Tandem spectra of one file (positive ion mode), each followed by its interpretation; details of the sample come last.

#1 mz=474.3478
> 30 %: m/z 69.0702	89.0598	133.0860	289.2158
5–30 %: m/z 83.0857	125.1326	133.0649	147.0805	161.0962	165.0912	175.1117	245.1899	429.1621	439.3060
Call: Small ions: 125.1326 C9H17+, 89.0598 C4H9O2+, 83.0857 C6H11+, 69.0702 C5H9+. Possible markers: 89.0598 (polyethylene glycol unit). It comes off at 5.1 min.

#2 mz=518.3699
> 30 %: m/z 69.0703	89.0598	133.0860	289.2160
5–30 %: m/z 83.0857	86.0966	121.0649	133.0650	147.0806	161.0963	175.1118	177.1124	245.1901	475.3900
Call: Tentative composition C27H52NO8+. This spectrum alone may not be enough to confirm it. It comes off at 5.1 min.
Peaks:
  69.0703: C5H9+
  83.0857: C6H11+
  121.0649: C8H9O+
  133.0650: C9H9O+
  147.0806: C10H11O+
  161.0963: C11H13O+
  175.1118: C12H15O+
  245.1901: C17H25O+

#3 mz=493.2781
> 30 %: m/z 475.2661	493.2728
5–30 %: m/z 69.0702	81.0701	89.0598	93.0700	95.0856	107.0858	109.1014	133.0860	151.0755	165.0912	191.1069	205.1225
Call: Small ions: 109.1014 C8H13+, 107.0858 C8H11+, 95.0856 C7H11+, 93.0700 C7H9+, 89.0598 C4H9O2+, 81.0701 C6H9+, 69.0702 C5H9+. Possible markers: 89.0598 (polyethylene glycol unit). It comes off at 5.1 min.

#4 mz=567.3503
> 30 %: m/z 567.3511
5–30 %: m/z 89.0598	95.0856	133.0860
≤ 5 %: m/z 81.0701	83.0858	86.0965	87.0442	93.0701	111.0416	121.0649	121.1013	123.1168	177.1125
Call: Small ions: 123.1168 C9H15+, 121.0649 C8H9O+, 95.0856 C7H11+, 93.0701 C7H9+, 89.0598 C4H9O2+, 87.0442 C4H7O2+, 86.0965 C5H12N+, 83.0858 C6H11+, 81.0701 C6H9+. Possible markers: 89.0598 (polyethylene glycol unit). It comes off at 5.1 min.

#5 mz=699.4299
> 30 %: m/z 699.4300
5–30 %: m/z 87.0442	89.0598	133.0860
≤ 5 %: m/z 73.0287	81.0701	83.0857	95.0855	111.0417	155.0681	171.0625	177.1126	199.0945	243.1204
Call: Tentative composition C37H63O12+. It comes off at 5.1 min.
Candidates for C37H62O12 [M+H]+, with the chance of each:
  Laidlomycin, CCC(=O)OC(C(C)C(=O)O)C(C)C1OC2(CCC(C)(C3CCC(C)(C4OC(C5OC(O)(CO)C(C)CC5C)CC4C)O3)O2)CC(O)C1C 0.10
  other 0.90
Peaks:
  73.0287: C3H5O2+
  81.0701: C6H9+
  83.0857: C6H11+
  87.0442: C4H7O2+
  89.0598: C4H9O2+
  95.0855: C7H11+
  177.1126: C8H17O4+
  699.4300: precursor

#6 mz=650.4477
> 30 %: m/z 89.0598	133.0860
5–30 %: m/z 69.0702	83.0857	87.0442	121.0648	125.1326	133.0650	147.0805	161.0962	175.1121	177.1124	245.1900	289.2159
Call: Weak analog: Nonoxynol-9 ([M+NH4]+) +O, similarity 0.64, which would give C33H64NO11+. Candidate ion formulas, none certain: C33H64NO11+ (97% of fragment height). If right, neutral C33H60O11, [M+NH4]+. If C33H64NO11+: main product ions: 289.2159 C19H29O2+, 245.1900 C17H25O+, 177.1124 C8H17O4+, 175.1121 C12H15O+, 161.0962 C11H13O+, 147.0805 C10H11O+, 133.0650 C9H9O+, 125.1326 C9H17+, 121.0648 C8H9O+, 89.0598 C4H9O2+, 87.0442 C4H7O2+, 83.0857 C6H11+, 69.0702 C5H9+. It comes off at 5.1 min.

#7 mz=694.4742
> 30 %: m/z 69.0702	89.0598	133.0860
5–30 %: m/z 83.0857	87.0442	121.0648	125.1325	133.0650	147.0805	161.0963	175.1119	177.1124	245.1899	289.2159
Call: Candidate ion formulas, none certain: C35H68NO12+ (97% of fragment height). Small ions: 125.1325 C9H17+, 89.0598 C4H9O2+, 87.0442 C4H7O2+, 83.0857 C6H11+, 69.0702 C5H9+. Possible markers: 89.0598 (polyethylene glycol unit). It comes off at 5.2 min.

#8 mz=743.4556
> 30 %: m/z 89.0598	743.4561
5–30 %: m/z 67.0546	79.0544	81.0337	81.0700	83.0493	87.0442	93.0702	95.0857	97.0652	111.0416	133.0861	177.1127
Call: Small ions: 97.0652 C6H9O+, 95.0857 C7H11+, 93.0702 C7H9+, 89.0598 C4H9O2+, 87.0442 C4H7O2+, 83.0493 C5H7O+, 81.0700 C6H9+, 81.0337 C5H5O+, 79.0544 C6H7+, 67.0546 C5H7+. Possible markers: 89.0598 (polyethylene glycol unit). It comes off at 5.2 min.

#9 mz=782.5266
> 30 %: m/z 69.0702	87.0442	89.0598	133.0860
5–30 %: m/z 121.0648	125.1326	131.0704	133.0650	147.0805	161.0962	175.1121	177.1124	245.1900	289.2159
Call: Small ions: 131.0704 C6H11O3+, 125.1326 C9H17+, 121.0648 C8H9O+, 89.0598 C4H9O2+, 87.0442 C4H7O2+, 69.0702 C5H9+. Possible markers: 89.0598 (polyethylene glycol unit). It comes off at 5.2 min.

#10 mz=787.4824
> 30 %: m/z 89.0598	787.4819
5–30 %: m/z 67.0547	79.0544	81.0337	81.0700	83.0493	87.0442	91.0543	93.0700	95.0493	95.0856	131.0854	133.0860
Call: Small ions: 131.0854 C10H11+, 95.0856 C7H11+, 95.0493 C6H7O+, 93.0700 C7H9+, 91.0543 C7H7+, 89.0598 C4H9O2+, 87.0442 C4H7O2+, 83.0493 C5H7O+, 81.0700 C6H9+, 81.0337 C5H5O+, 79.0544 C6H7+, 67.0547 C5H7+. Possible markers: 91.0543 (benzyl or tropylium), 89.0598 (polyethylene glycol unit). It comes off at 5.2 min.

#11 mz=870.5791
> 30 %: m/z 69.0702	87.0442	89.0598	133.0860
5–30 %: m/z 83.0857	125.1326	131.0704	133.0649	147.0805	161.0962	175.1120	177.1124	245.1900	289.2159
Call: Small ions: 131.0704 C6H11O3+, 125.1326 C9H17+, 89.0598 C4H9O2+, 87.0442 C4H7O2+, 83.0857 C6H11+, 69.0702 C5H9+. Possible markers: 89.0598 (polyethylene glycol unit). It comes off at 5.2 min.

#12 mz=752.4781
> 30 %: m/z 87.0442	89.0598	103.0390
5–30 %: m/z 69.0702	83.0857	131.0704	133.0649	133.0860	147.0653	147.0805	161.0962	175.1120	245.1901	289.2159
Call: Candidate ion formulas, none certain: C37H70NO14+ (97% of fragment height). Small ions: 131.0704 C6H11O3+, 103.0390 C4H7O3+, 89.0598 C4H9O2+, 87.0442 C4H7O2+, 83.0857 C6H11+, 69.0702 C5H9+. Possible markers: 89.0598 (polyethylene glycol unit). It comes off at 5.2 min.

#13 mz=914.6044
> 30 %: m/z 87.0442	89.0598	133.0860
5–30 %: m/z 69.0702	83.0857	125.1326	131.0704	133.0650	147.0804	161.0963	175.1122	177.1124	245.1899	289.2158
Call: Small ions: 131.0704 C6H11O3+, 125.1326 C9H17+, 89.0598 C4H9O2+, 87.0442 C4H7O2+, 83.0857 C6H11+, 69.0702 C5H9+. Possible markers: 89.0598 (polyethylene glycol unit). It comes off at 5.2 min.

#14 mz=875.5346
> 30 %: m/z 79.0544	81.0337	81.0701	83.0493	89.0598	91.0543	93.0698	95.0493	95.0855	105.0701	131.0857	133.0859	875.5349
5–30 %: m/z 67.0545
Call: Small ions: 131.0857 C10H11+, 105.0701 C8H9+, 95.0855 C7H11+, 95.0493 C6H7O+, 93.0698 C7H9+, 91.0543 C7H7+, 89.0598 C4H9O2+, 83.0493 C5H7O+, 81.0701 C6H9+, 81.0337 C5H5O+, 79.0544 C6H7+, 67.0545 C5H7+. Possible markers: 91.0543 (benzyl or tropylium), 89.0598 (polyethylene glycol unit). It comes off at 5.2 min.

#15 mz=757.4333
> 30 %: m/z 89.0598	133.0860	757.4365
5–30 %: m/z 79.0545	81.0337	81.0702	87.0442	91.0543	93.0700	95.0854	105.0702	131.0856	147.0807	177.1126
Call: Candidate ion formulas, none certain: C34H65N2O16+ (100% of fragment height). Small ions: 131.0856 C10H11+, 105.0702 C8H9+, 95.0854 C7H11+, 93.0700 C7H9+, 91.0543 C7H7+, 89.0598 C4H9O2+, 87.0442 C4H7O2+, 81.0702 C6H9+, 81.0337 C5H5O+, 79.0545 C6H7+. Possible markers: 91.0543 (benzyl or tropylium), 89.0598 (polyethylene glycol unit). It comes off at 5.2 min.

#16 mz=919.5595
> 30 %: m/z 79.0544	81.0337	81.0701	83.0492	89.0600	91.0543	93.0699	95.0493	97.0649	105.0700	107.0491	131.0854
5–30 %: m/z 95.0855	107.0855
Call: Small ions: 131.0854 C10H11+, 107.0855 C8H11+, 105.0700 C8H9+, 97.0649 C6H9O+, 95.0855 C7H11+, 95.0493 C6H7O+, 93.0699 C7H9+, 91.0543 C7H7+, 89.0600 C4H9O2+, 83.0492 C5H7O+, 81.0701 C6H9+, 81.0337 C5H5O+, 79.0544 C6H7+. Possible markers: 91.0543 (benzyl or tropylium), 89.0600 (polyethylene glycol unit). It comes off at 5.2 min.

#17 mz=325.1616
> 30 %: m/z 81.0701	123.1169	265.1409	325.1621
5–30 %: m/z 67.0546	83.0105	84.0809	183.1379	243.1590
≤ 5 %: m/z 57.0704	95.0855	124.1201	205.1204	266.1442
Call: Mass differences fit C2H4O2 to 265.1409. Small ions: 123.1169 C9H15+, 84.0809 C5H10N+, 81.0701 C6H9+, 67.0546 C5H7+. Possible markers: 84.0809 (lysine or pipecolate immonium). It comes off at 5.3 min.

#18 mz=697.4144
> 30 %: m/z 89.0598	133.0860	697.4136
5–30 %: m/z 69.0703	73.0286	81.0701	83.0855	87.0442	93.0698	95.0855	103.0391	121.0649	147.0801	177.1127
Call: Small ions: 121.0649 C8H9O+, 103.0391 C4H7O3+, 95.0855 C7H11+, 93.0698 C7H9+, 89.0598 C4H9O2+, 87.0442 C4H7O2+, 83.0855 C6H11+, 81.0701 C6H9+, 73.0286 C3H5O2+, 69.0703 C5H9+. Possible markers: 89.0598 (polyethylene glycol unit). It comes off at 5.3 min.

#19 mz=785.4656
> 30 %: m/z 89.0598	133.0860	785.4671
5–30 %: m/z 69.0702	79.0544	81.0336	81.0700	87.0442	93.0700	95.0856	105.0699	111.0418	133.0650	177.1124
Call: Small ions: 105.0699 C8H9+, 95.0856 C7H11+, 93.0700 C7H9+, 89.0598 C4H9O2+, 87.0442 C4H7O2+, 81.0700 C6H9+, 81.0336 C5H5O+, 79.0544 C6H7+, 69.0702 C5H9+. Possible markers: 89.0598 (polyethylene glycol unit). It comes off at 5.3 min.

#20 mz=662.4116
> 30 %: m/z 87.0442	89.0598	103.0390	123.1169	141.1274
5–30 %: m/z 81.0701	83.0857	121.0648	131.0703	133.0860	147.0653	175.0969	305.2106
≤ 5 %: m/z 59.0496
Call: Candidate ion formulas, none certain: C33H60NO12+ (98% of fragment height). Small ions: 123.1169 C9H15+, 103.0390 C4H7O3+, 89.0598 C4H9O2+, 87.0442 C4H7O2+, 83.0857 C6H11+, 81.0701 C6H9+. Possible markers: 89.0598 (polyethylene glycol unit). It comes off at 5.4 min.

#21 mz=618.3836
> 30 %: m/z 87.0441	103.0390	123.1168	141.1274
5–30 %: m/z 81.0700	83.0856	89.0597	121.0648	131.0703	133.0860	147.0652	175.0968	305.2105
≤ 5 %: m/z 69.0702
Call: Candidate ion formulas, none certain: C31H56NO11+ (100% of fragment height). If C31H56NO11+: fragments: 305.2105 C19H29O3+, 175.0968 C8H15O4+, 147.0652 C6H11O4+, 141.1274 C9H17O+, 131.0703 C6H11O3+, 123.1168 C9H15+, 121.0648 C8H9O+, 103.0390 C4H7O3+, 89.0597 C4H9O2+, 87.0441 C4H7O2+, 83.0856 C6H11+, 81.0700 C6H9+, 69.0702 C5H9+. It comes off at 5.4 min.

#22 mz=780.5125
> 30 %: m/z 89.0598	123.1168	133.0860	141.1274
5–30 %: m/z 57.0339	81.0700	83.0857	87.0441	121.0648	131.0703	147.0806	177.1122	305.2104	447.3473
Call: Small ions: 131.0703 C6H11O3+, 123.1168 C9H15+, 89.0598 C4H9O2+, 87.0441 C4H7O2+, 83.0857 C6H11+, 81.0700 C6H9+, 57.0339 C3H5O+. Possible markers: 89.0598 (polyethylene glycol unit). It comes off at 5.4 min.

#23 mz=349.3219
> 30 %: m/z 349.3217
5–30 %: m/z 84.0809	95.0856	179.1431
≤ 5 %: m/z 67.0546	81.0701	86.0966	107.0855	109.1013	128.0708	151.0755	151.1486	289.1769	290.2839
Call: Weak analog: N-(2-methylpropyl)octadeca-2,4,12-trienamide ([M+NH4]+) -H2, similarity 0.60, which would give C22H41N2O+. Candidate ion formulas, none certain: C22H41N2O+ (81% of fragment height). Small ions: 151.1486 C11H19+, 128.0708 C6H10NO2+, 109.1013 C8H13+, 107.0855 C8H11+, 95.0856 C7H11+, 86.0966 C5H12N+, 84.0809 C5H10N+, 81.0701 C6H9+, 67.0546 C5H7+. Possible markers: 86.0966 (leucine or isoleucine immonium), 84.0809 (lysine or pipecolate immonium). It comes off at 5.6 min.

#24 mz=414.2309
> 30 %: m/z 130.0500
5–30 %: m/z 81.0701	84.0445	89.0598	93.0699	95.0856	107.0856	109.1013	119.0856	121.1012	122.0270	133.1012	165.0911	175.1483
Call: Tentative composition C21H36NO5S+. Class: Carboxylic acids and derivatives. It comes off at 5.7 min.
Peaks:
  81.0701: C6H9+
  84.0445: C4H6NO+
  93.0699: C7H9+
  95.0856: C7H11+
  107.0856: C8H11+
  109.1013: C8H13+
  119.0856: C9H11+
  122.0270: C3H8NO2S+
  130.0500: C5H8NO3+
  165.0911: C10H13O2+
  175.1483: C13H19+

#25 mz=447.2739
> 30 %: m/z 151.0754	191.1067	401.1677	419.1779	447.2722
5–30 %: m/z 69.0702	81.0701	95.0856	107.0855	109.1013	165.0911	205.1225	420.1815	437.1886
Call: Small ions: 109.1013 C8H13+, 107.0855 C8H11+, 95.0856 C7H11+, 81.0701 C6H9+, 69.0702 C5H9+. It comes off at 5.7 min.

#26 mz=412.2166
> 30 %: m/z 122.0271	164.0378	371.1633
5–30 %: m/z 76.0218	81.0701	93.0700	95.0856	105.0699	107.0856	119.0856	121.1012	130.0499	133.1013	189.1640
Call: C21H34NO5S+; most likely C21H33NO5S as [M+H]+. No structure assigned. Class: Carboxylic acids and derivatives. It comes off at 5.7 min.
Candidates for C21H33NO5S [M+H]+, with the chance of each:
  CCCCCCCC=CC=CC=CC(CC(=O)O)SCC(NC(C)=O)C(=O)O (in silico) 0.14
  CCCCCC=CC=CC=CC(CCCC(=O)O)SCC(NC(C)=O)C(=O)O (in silico) 0.03
  other 0.83
Peaks:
  76.0218: C2H6NS+
  81.0701: C6H9+
  93.0700: C7H9+
  95.0856: C7H11+
  105.0699: C8H9+
  107.0856: C8H11+
  119.0856: C9H11+
  122.0271: C3H8NO2S+
  130.0499: C5H8NO3+
  164.0378: C5H10NO3S+
  189.1640: C14H21+

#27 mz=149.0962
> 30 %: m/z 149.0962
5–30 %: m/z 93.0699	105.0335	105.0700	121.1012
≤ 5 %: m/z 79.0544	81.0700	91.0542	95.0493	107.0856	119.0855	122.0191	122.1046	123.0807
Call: C10H13O+; most likely C10H12O as [M+H]+. No structure assigned. It comes off at 5.8 min.
Candidates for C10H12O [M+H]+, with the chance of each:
  Mesitaldehyde, Cc1cc(C)c(C=O)c(C)c1 0.05
  Cuminaldehyde, CC(C)c1ccc(C=O)cc1 0.03
  2,4,5-trimethylbenzaldehyde, Cc1cc(C)c(C=O)cc1C 0.03
  other 0.89
Peaks:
  79.0544: C6H7+ (loss of C4H6O)
  81.0700: C6H9+ (loss of C4H4O)
  91.0542: C7H7+ (loss of C3H6O)
  93.0699: C7H9+ (loss of C3H4O)
  95.0493: C6H7O+ (loss of C4H6)
  105.0335: C7H5O+ (loss of C3H8)
  105.0700: C8H9+ (loss of C2H4O)
  107.0856: C8H11+ (loss of C2H2O)
  119.0855: C9H11+ (loss of CH2O)
  123.0807: C8H11O+ (loss of C2H2)
  149.0962: precursor

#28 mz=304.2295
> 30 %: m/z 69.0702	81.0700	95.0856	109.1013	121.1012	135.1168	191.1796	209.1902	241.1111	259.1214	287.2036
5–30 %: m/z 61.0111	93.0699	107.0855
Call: Composition C16H34NO2S+; not identified further. It comes off at 5.8 min.
Peaks:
  61.0111: C2H5S+
  69.0702: C5H9+
  81.0700: C6H9+
  93.0699: C7H9+
  95.0856: C7H11+
  107.0855: C8H11+ (loss of C8H23NO2S)
  109.1013: C8H13+ (loss of C8H21NO2S)
  135.1168: C10H15+ (loss of C6H19NO2S)
  191.1796: C14H23+ (loss of C2H11NO2S)
  209.1902: C14H25O+ (loss of C2H9NOS)
  287.2036: C16H31O2S+ (loss of NH3)

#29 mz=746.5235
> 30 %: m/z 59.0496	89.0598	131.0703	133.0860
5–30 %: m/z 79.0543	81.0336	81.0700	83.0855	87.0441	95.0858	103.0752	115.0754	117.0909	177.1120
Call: C36H76NO14+; most likely C36H72O14 as [M+NH4]+. No structure assigned. A better scan would help confirm this. It comes off at 5.8 min.
Candidates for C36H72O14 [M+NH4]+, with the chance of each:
  CC(O)COC(C)COC(C)COC(C)COC(C)COC(C)COC(C)COC(C)COC(C)COC(C)COC(C)COCCC(=O)O 0.13
  other 0.87
Peaks:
  59.0496: C3H7O+
  79.0543: C6H7+
  81.0336: C5H5O+
  81.0700: C6H9+
  83.0855: C6H11+
  87.0441: C4H7O2+
  89.0598: C4H9O2+
  95.0858: C7H11+
  103.0752: C5H11O2+
  115.0754: C6H11O2+
  117.0909: C6H13O2+
  131.0703: C6H11O3+
  177.1120: C8H17O4+

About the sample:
Source: Homo sapiens
Acquired on: Q Exactive
Study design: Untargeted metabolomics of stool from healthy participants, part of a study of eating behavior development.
Extract: ethanol-water (9:1)
Method: C18 RP-UHPLC, Q Exactive, positive mode
Material: stool
Clinical group: healthy
Project: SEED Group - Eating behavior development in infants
